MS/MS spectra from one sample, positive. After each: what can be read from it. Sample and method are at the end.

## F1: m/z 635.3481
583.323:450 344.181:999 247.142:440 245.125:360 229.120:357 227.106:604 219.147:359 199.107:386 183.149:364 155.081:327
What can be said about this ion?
No formula scored well. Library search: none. tR 5.7 min.

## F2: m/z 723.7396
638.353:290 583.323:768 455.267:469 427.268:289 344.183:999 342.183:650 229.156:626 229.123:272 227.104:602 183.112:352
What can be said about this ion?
No formula scored well. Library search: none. tR 5.9 min.

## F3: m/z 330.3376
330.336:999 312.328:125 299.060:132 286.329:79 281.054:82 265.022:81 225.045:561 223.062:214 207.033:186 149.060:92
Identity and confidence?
Neutral losses: H2O to 312.328. No formula scored well. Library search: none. tR 6.2 min.

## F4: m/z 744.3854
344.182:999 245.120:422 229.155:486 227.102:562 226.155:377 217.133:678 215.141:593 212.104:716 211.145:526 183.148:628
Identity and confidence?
No formula scored well. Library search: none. tR 5.1 min.

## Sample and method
Organism: Staphylococcus aureus
Instrument: impact
Method: positive polarity, MS2
Time: 3.00 h
Medium: CA-MHB
Strain: D592
Dataset: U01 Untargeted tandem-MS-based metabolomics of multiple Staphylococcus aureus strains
